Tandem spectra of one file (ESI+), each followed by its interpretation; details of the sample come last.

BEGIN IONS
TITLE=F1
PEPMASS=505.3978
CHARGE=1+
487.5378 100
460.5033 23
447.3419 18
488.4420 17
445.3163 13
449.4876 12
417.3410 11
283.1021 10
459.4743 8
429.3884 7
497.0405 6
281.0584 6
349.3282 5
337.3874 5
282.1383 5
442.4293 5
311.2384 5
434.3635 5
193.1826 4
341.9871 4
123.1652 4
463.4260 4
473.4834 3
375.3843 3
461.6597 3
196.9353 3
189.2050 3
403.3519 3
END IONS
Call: Reads as siloxane background ion. A better scan would help confirm this. Confidence 0.91. Retention time: 63.4 min.

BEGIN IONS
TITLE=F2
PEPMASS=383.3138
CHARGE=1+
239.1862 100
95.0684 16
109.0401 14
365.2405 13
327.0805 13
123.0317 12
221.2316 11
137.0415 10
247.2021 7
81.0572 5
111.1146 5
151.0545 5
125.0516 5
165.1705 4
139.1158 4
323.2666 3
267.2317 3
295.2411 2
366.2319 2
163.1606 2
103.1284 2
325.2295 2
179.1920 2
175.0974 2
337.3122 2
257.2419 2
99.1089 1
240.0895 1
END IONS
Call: The ion is C23H43O4+. A better scan would help confirm this. Much of the strong signal is not assigned to this ion. Retention time: 63.4 min.

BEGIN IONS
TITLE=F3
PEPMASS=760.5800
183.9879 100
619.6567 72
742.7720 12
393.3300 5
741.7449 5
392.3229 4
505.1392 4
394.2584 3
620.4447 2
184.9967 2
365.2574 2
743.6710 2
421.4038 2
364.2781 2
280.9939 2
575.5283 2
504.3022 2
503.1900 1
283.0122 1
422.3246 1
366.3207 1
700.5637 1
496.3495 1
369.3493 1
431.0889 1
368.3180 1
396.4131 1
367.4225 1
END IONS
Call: Ion formula probably C42H83NO8P+. A better scan would help confirm this. Retention time: 63.4 min.

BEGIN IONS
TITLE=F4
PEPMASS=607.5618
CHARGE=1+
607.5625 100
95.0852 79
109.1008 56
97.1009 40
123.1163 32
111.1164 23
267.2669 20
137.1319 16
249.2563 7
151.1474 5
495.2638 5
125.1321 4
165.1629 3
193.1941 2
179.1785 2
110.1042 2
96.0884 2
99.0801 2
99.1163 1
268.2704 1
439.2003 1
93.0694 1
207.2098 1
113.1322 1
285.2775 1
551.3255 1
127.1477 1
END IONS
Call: The ion is C39H75O4+. Likely class: Glycerolipids. Confidence 1.00. Retention time: 63.6 min.
Annotated peaks: 95.0852 C7H11+; 97.1009 C7H13+; 109.1008 C8H13+; 111.1164 C8H15+; 123.1163 C9H15+; 125.1321 C9H17+; 137.1319 C10H17+; 151.1474 C11H19+; 249.2563 C18H33+; 267.2669 C18H35O+; 607.5625 C39H75O4+ (precursor)

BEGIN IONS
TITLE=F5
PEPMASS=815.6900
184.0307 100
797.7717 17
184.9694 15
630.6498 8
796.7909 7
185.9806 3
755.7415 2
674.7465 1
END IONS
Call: Likely the lipid SM 42:1;O2 (C47H95N2O6P, [M+H]+). Confidence 0.80. Retention time: 63.8 min.
Annotated peaks: 630.6498 C43H84NO+

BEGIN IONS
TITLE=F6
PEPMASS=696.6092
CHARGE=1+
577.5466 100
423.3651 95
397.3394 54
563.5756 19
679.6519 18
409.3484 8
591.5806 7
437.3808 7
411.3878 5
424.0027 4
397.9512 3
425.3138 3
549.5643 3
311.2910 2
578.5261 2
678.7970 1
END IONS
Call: The ion is C42H82NO6+. A better scan would help confirm this. Retention time: 64.1 min.

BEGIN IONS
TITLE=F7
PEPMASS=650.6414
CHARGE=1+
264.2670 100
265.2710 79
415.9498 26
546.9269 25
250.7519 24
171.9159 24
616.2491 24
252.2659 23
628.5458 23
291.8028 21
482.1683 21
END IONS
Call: Likely the lipid Cer 42:1;O2 (C42H83NO3, [M+H]+). Much of the strong signal is not assigned to this ion. Retention time: 64.2 min.

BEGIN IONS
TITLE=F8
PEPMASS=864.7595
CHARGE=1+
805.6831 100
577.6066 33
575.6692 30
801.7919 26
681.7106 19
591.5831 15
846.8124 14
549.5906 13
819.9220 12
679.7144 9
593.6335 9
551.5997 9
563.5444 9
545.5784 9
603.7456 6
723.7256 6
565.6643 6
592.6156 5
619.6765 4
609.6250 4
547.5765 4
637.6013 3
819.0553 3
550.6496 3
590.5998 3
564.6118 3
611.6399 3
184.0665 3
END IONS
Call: Ion formula probably C53H102NO7+. This ion alone may not settle the call. Retention time: 64.2 min.

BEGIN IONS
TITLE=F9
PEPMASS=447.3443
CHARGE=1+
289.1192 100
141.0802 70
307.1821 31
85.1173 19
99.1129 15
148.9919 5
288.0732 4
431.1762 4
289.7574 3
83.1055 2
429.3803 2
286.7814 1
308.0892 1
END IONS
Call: Ion formula probably C28H47O4+. A better scan would help confirm this. Much of the strong signal is not assigned to this ion. Retention time: 64.3 min.

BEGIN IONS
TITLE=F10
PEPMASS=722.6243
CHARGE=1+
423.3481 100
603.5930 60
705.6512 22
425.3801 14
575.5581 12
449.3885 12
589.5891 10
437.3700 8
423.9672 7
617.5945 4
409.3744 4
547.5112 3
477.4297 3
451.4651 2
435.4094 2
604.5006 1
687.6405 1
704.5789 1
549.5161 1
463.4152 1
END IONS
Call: The ion is C44H84NO6+. A better scan would help confirm this. Retention time: 64.3 min.

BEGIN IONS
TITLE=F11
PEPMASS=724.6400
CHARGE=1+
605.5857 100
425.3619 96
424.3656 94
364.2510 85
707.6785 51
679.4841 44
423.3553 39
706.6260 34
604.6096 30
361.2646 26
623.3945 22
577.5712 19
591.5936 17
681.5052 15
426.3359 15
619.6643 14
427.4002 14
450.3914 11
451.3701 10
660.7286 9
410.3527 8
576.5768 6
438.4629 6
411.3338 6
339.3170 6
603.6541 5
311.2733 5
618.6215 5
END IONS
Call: Ion formula probably C44H86NO6+. Retention time: 64.4 min.

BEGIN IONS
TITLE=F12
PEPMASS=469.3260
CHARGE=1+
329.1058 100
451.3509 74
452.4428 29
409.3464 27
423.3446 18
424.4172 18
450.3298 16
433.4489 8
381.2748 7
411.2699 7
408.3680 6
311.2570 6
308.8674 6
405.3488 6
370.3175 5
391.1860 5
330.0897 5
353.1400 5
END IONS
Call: Ion formula probably C28H46NaO4+. This ion alone may not settle the call. Retention time: 64.4 min.

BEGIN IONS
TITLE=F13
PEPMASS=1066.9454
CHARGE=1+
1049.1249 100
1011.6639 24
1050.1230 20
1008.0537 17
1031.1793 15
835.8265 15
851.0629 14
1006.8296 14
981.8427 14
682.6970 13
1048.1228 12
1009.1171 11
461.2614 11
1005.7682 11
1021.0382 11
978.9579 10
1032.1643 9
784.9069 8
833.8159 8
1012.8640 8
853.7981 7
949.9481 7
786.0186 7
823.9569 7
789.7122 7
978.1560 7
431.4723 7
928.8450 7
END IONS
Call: Ion formula probably C72H124NO4+. This ion alone may not settle the call. Retention time: 64.5 min.

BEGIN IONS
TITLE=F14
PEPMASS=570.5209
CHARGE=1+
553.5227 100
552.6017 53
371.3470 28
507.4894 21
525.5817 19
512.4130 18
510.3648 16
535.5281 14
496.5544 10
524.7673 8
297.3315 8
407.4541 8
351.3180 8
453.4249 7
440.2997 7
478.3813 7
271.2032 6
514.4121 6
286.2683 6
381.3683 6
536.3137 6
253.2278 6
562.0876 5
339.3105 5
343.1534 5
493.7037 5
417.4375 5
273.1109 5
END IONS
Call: Ion formula probably C38H68NO2+. A better scan would help confirm this. Retention time: 64.5 min.

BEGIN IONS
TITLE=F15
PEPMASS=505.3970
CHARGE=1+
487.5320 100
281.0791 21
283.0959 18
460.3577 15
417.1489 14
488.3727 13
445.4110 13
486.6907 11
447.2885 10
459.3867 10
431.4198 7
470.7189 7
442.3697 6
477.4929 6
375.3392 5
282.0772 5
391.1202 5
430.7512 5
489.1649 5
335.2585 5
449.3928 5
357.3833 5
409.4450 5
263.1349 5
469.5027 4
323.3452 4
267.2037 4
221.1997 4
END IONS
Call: Ion formula probably C30H53N2O4+. Much of the strong signal is not assigned to this ion. Retention time: 64.5 min.

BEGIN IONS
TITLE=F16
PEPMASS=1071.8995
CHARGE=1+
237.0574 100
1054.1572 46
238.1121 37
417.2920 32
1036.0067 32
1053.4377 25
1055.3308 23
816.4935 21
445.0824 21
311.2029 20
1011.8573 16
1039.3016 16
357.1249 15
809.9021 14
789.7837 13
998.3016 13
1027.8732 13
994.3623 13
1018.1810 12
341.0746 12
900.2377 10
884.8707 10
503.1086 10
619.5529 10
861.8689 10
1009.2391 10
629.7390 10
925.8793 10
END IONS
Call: Ion formula probably C72H120NaO4+. This ion alone may not settle the call. Much of the strong signal is not assigned to this ion. Retention time: 64.5 min.

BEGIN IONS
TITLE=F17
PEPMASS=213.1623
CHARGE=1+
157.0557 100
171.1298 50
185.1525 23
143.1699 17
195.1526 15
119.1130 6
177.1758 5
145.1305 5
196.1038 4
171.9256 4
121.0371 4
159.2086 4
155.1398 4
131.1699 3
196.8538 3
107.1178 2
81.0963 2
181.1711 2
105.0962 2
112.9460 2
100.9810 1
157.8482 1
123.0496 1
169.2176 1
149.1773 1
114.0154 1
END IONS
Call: The ion is C16H21+. A better scan would help confirm this. Much of the strong signal is not assigned to this ion. Retention time: 64.6 min.

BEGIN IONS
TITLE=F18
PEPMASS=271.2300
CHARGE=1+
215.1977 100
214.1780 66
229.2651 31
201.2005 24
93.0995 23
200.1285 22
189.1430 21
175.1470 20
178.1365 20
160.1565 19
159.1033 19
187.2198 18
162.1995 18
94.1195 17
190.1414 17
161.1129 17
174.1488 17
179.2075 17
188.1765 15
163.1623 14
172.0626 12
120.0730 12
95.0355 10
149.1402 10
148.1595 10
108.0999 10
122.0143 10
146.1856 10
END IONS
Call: Formula: undetermined. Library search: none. Retention time: 64.6 min.

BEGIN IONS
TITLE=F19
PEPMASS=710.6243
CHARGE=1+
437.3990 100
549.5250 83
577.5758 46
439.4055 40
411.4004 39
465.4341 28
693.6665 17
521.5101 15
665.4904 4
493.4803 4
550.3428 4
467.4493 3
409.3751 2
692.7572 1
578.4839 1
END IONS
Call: The ion is C43H84NO6+. A better scan would help confirm this. Retention time: 64.8 min.

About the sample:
Source: Mus musculus
Instrument: LTQ Orbitrap Velos
Sample metadata: time: 2 days; method: lipidomics LC-MS/MS positive mode, LTQ Orbitrap Velos; material: lung
Study: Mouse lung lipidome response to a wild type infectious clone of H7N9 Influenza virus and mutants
Tags: omics, lipidomics, H7N9
